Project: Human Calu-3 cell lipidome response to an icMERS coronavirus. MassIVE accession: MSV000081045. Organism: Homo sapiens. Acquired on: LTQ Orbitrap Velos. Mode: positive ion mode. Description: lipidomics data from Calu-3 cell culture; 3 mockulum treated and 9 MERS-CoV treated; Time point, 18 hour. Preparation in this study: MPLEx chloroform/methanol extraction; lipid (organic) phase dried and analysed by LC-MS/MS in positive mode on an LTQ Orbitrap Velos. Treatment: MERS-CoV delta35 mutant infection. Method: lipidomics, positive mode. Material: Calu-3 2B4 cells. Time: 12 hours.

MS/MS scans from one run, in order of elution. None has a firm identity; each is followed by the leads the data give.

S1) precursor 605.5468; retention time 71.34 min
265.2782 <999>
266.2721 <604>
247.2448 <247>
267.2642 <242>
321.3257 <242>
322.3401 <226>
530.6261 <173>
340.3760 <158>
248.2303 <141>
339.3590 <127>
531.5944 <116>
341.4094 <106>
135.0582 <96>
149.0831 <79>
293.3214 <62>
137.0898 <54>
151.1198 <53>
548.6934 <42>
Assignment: Ion formula probably C39H73O4+. This scan alone may not settle the call.

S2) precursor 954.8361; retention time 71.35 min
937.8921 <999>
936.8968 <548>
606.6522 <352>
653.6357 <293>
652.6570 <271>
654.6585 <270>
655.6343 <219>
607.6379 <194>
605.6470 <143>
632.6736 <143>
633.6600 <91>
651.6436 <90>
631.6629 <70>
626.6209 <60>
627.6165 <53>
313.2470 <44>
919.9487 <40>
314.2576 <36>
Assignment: Ion formula C61H110NO6+; adduct and structure open. What was isolated is the M+2 isotope of that ion.

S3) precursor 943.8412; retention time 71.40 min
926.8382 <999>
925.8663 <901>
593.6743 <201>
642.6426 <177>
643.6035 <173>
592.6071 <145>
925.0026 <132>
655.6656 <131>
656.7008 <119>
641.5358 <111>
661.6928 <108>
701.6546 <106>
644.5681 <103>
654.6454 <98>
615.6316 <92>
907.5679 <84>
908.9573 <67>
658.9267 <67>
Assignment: Ion formula probably C59H111N2O6+. Another ion of the same compound would help confirm this.

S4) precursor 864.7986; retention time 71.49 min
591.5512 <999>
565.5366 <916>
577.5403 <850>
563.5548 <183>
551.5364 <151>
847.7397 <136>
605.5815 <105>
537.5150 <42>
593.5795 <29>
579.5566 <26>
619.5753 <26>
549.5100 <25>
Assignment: Ion formula probably C54H106NO6+. This scan alone may not settle the call.

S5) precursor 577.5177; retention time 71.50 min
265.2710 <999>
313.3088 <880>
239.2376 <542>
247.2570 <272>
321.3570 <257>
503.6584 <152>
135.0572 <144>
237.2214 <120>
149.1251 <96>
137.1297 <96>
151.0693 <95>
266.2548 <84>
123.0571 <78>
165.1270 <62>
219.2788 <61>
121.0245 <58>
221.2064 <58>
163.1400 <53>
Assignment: Ion formula probably C37H69O4+.

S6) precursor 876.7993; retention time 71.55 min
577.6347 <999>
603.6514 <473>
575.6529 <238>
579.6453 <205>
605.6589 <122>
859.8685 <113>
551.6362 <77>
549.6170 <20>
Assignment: Ion formula C55H106NO6+; adduct and structure open. This scan alone may not settle the call.

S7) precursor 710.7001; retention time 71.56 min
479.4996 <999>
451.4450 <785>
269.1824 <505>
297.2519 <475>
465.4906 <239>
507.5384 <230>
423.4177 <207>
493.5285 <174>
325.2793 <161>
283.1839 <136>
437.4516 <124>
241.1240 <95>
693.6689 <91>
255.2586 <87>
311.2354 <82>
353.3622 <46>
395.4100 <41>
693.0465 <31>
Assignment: Ion formula probably C45H92NO4+. Some main peaks are unassigned, so the spectrum may be mixed.

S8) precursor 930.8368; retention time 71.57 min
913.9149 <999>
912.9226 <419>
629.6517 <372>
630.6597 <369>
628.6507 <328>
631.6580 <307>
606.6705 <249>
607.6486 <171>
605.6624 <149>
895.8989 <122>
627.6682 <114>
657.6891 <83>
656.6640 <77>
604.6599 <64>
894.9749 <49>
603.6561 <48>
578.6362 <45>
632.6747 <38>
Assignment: Ion formula probably C59H110NO6+. What was isolated is the M+2 isotope of that ion.

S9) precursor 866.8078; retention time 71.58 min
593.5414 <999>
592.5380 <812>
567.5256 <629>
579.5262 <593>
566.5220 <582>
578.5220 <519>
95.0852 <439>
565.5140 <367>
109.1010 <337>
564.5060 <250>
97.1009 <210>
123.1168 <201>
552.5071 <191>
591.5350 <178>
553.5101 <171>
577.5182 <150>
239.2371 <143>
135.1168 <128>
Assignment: Ion formula probably C54H106NO6+. What was isolated is the M+2 isotope of that ion.

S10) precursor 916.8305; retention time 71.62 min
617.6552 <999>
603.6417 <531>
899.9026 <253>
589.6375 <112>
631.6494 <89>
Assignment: Ion formula probably C58H110NO6+. This scan alone may not settle the call.

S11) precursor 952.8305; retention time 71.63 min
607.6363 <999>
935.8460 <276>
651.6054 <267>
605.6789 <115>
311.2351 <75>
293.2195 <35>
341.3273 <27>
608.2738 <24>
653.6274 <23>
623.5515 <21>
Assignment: Ion C61H110NO6+, likely [M+NH4]+ of C61H106O6; structure open. This scan alone may not settle the call. Confidence 0.80.
Peak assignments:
- 607.6363: C41H83O2+
- 651.6054: C45H79O2+

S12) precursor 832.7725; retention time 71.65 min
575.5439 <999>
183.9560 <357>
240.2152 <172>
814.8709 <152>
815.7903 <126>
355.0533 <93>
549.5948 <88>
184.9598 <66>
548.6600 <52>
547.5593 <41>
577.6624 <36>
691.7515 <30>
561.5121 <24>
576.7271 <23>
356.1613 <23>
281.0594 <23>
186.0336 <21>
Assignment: Ion formula probably C53H102NO5+. This scan alone may not settle the call.

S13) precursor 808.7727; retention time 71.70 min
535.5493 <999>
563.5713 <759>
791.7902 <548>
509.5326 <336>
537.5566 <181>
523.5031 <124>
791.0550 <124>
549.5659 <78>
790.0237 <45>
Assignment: Ion formula probably C51H102NO5+. This scan alone may not settle the call.

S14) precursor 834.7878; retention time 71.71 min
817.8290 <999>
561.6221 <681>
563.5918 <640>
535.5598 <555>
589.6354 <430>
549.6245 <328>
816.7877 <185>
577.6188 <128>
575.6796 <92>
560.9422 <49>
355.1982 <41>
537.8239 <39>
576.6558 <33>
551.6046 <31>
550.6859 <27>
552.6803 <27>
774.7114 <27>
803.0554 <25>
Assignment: Ion formula probably C53H104NO5+.

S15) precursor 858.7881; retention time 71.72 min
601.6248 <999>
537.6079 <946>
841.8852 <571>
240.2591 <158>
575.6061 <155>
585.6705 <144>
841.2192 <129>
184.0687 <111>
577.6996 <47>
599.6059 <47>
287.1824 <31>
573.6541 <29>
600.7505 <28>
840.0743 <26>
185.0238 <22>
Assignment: Ion formula probably C55H104NO5+.

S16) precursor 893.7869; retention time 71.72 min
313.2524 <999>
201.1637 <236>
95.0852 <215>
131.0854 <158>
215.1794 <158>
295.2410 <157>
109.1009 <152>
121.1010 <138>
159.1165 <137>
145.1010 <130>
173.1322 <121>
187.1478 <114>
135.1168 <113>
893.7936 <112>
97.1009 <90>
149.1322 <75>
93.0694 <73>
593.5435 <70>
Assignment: Small ions: 173.1322 C13H17+, 159.1165 C12H15+, 149.1322 C11H17+, 145.1010 C11H13+, 135.1168 C10H15+, 131.0854 C10H11+, 121.1010 C9H13+, 109.1009 C8H13+, 97.1009 C7H13+, 95.0852 C7H11+, 93.0694 C7H9+. No formula scored well. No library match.

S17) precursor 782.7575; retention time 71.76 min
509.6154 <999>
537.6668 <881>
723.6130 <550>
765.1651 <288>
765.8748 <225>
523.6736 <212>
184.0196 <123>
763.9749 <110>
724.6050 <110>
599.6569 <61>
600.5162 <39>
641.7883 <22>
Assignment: Ion formula C49H100NO5+; adduct and structure open. This scan alone may not settle the call.

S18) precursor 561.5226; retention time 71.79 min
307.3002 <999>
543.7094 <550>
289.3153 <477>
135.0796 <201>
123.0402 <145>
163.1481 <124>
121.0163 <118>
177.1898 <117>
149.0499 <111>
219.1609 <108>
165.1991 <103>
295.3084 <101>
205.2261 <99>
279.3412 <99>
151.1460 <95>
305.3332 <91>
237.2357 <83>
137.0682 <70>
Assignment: Ion formula probably C37H69O3+.

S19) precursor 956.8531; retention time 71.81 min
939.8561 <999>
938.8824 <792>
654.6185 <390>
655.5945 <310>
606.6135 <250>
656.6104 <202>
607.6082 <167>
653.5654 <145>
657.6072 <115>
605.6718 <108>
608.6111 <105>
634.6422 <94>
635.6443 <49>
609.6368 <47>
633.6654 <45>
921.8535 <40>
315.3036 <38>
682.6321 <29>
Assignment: Ion formula probably C61H112NO6+. What was isolated is the M+2 isotope of that ion.

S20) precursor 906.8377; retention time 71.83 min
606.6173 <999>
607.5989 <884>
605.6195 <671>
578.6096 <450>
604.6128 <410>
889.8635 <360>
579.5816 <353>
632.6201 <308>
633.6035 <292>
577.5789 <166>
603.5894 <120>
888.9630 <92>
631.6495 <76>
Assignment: Ion formula probably C57H110NO6+. What was isolated is the M+2 isotope of that ion.

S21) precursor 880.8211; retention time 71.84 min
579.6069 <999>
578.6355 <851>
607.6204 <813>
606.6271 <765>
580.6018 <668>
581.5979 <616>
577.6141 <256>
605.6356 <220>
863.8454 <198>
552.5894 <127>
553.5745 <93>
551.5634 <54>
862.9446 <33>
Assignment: Ion formula probably C55H108NO6+. What was isolated is the M+2 isotope of that ion. Confidence 0.65.

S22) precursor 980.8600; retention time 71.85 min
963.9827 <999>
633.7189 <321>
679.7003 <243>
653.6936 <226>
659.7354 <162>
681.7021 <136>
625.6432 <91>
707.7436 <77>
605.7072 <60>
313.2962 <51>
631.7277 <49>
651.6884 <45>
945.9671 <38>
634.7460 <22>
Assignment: Ion formula probably C63H114NO6+. This scan alone may not settle the call.

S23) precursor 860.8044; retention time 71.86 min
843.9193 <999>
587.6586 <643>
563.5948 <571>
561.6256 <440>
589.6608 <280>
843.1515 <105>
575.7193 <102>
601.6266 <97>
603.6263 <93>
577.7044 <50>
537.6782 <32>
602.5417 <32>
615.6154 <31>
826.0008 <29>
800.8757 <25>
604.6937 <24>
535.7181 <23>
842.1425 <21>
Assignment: Ion formula probably C55H106NO5+. This scan alone may not settle the call.

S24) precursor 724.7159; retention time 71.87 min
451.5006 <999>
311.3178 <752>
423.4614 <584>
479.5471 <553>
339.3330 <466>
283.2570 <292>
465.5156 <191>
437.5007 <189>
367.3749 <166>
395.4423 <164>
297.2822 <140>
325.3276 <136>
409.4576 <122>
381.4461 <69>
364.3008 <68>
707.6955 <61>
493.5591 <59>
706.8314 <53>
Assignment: Ion formula probably C46H94NO4+. Some main peaks are unassigned, so the spectrum may be mixed.

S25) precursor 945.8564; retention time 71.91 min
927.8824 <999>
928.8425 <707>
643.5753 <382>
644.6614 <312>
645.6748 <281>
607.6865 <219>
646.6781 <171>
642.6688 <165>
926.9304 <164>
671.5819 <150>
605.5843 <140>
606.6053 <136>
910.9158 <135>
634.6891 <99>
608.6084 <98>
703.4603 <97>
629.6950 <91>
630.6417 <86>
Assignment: Ion formula probably C59H113N2O6+. Another ion of the same compound would help confirm this.
